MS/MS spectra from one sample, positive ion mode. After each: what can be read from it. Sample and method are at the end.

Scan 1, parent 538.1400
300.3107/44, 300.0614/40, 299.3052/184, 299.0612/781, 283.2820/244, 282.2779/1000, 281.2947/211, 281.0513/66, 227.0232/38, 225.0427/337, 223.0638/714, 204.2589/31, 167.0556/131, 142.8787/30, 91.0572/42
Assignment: Likely siloxane background ion. Estimated probability 0.95. RT 9.1 min.

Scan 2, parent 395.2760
395.2767/1000 "C21H40NaO5+ (precursor)", 353.2311/60 "C18H34NaO5+ loss of C3H6", 281.1616/14, 253.1942/16 "C19H25+", 243.2106/19 "C18H27+", 187.1471/26 "C14H19+", 181.0691/15, 149.1325/18 "C11H17+", 145.1013/22 "C11H13+", 121.1011/28 "C9H13+", 107.0859/17 "C8H11+", 96.0445/163, 95.0855/31 "C7H11+", 93.0701/22 "C7H9+", 85.0286/19 "C4H5O2+", 83.0854/19 "C6H11+", 81.0699/63 "C6H9+", 69.0700/19 "C5H9+", 67.0545/35 "C5H7+", 66.9933/12, 57.0340/14 "C3H5O+", 50.9396/12
Assignment: Best ion formula, uncertain: C21H40NaO5+. This ion alone may not settle the call. Estimated probability 0.71. RT 5.7 min.

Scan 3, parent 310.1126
292.1375/66, 225.1234/63, 188.0734/62, 180.1019/131 "C10H14NO2+", 156.0764/57, 136.0756/74 "C8H10NO+", 136.0394/204 "C7H6NO2+", 130.0862/388 "C6H12NO2+", 130.0499/58 "C5H8NO3+", 129.1023/127, 128.0706/95 "C6H10NO2+", 122.0711/69, 121.0283/76 "C7H5O2+", 110.0711/102, 102.0913/345 "C5H12NO+", 87.0441/77 "C4H7O2+", 86.0967/67 "C5H12N+", 85.0843/62, 84.0809/1000 "C5H10N+", 84.0446/65 "C4H6NO+", 72.0809/106 "C4H10N+", 70.0654/107 "C4H8N+"
Assignment: Tentatively CC(=O)NC1CC(O)(C(=O)O)OC(C(O)C(O)CO)C1O or a related isomer (C11H19NO9, [M+H]+). This ion alone may not settle the call. Estimated probability 0.50. RT 0.3 min.

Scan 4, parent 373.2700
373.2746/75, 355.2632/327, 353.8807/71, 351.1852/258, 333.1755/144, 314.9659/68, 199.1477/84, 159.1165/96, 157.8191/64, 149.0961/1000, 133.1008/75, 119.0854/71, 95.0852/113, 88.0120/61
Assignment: Low-mass fragments fit 159.1165 C12H15+, 149.0961 C10H13O+, 133.1008 C10H13+, 119.0854 C9H11+, 95.0852 C7H11+. RT 6.6 min.

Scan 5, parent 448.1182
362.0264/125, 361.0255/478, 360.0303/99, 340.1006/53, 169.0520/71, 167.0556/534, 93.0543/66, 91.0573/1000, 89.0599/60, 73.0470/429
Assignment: Likely metal adduct ion. Estimated probability 0.54. RT 9.3 min.

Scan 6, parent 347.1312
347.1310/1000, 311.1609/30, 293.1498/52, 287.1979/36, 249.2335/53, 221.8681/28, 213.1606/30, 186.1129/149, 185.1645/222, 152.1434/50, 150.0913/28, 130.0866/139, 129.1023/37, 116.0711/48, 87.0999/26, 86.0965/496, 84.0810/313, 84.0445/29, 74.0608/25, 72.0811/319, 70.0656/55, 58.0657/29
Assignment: Low-mass fragments fit 150.0913 C9H12NO+, 130.0866 C6H12NO2+, 129.1023 C6H13N2O+, 116.0711 C5H10NO2+, 86.0965 C5H12N+, 84.0810 C5H10N+, 84.0445 C4H6NO+, 72.0811 C4H10N+, 70.0656 C4H8N+, 58.0657 C3H8N+. Often a marker: 86.0965 (leucine or isoleucine immonium), 84.0810 (lysine or pipecolate immonium); isomers are possible. RT 0.6 min.

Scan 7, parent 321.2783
321.2784/141 "C21H37O2+ (precursor)", 304.9170/64, 299.0615/90, 292.1763/69, 279.2324/458 "C18H31O2+ loss of C3H6", 274.8541/83, 180.1455/60, 167.8694/61, 163.1484/87 "C12H19+", 151.1480/86 "C11H19+", 147.1172/67 "C11H15+", 145.1019/63 "C11H13+", 137.1325/228 "C10H17+", 123.1168/352 "C9H15+", 121.1012/102 "C9H13+", 109.1011/693 "C8H13+", 95.0854/1000 "C7H11+", 93.0698/68 "C7H9+", 83.0855/65 "C6H11+", 81.0700/840 "C6H9+", 69.0700/84 "C5H9+", 67.0544/566 "C5H7+"
Assignment: Tentatively the lipid FA 20:2;O methyl ester (C21H38O3, [M+H-H2O]+). Estimated probability 0.81. RT 7.9 min.

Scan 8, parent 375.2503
375.2500/1000 "C21H36NaO4+ (precursor)", 333.2028/85 "C18H30NaO4+ loss of C3H6", 290.7360/21, 139.0999/19, 123.0435/197 "C7H7O2+", 75.1055/18
Assignment: Best ion formula, uncertain: C21H36NaO4+. Estimated probability 0.89. RT 7.8 min.
Candidates for C21H36O4 [M+Na]+, with the chance of each: 2-[2-[2-(4-nonylphenoxy)ethoxy]ethoxy]ethanol, CCCCCCCCCc1ccc(OCCOCCOCCO)cc1 11%; C=C(C)C(=O)OC(OC(=O)C(=C)CC)(C(CC)CCCC)C(C)(C)C 3%; something else 86%

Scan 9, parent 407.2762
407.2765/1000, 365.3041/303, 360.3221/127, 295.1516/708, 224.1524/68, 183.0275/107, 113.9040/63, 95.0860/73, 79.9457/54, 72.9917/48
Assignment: Low-mass fragments fit 95.0860 C7H11+, 72.9917 C2HO3+. RT 8.5 min.

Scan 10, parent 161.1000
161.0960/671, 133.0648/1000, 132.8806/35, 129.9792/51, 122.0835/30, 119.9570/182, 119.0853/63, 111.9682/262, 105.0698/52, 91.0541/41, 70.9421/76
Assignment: No confident match or formula. RT 8.6 min.

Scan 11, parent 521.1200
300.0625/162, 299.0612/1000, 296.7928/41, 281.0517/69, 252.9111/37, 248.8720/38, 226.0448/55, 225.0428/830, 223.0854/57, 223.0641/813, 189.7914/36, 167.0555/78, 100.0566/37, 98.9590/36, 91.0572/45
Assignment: Likely siloxane background ion. Estimated probability 0.95. RT 9.1 min.

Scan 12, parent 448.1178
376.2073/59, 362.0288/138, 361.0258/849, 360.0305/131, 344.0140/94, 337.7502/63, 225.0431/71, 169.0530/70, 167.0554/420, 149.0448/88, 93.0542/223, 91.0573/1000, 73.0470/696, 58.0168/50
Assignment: Likely metal adduct ion. Estimated probability 0.54. RT 9.8 min.

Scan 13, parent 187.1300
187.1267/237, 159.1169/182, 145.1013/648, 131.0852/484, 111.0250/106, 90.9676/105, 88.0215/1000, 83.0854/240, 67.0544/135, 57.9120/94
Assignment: Unknown. RT 7.5 min.

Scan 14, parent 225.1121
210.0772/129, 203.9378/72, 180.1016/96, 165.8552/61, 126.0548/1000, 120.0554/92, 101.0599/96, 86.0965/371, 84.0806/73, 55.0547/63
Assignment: Low-mass fragments fit 120.0554 C6H6N3+, 101.0599 C5H9O2+, 86.0965 C5H12N+, 84.0806 C5H10N+, 55.0547 C4H7+. Often a marker: 86.0965 (leucine or isoleucine immonium); isomers are possible. RT 1.4 min.

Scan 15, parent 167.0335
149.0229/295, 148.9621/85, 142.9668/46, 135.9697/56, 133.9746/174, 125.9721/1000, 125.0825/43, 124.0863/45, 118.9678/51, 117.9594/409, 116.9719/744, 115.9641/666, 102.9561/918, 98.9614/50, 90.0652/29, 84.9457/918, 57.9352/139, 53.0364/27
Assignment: Ion C8H7O4+, likely [M+H]+ of C8H6O4; structure open. Much of the strong signal is not assigned to this ion. RT 9.7 min.

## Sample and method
Sample origin: Mus musculus
Acquired on: Q Exactive
Run details: latitude and longitude as deposited: 42.06 N, 87.67 W; time: post stress; method: C18 reverse phase, positive mode, Q Exactive; strain: C57BL/6N; extract: methanol-water (1:1); sleep: sleep deprivation; treatment: MV; material: stool
Title: ONR Primary - Stool
Accession: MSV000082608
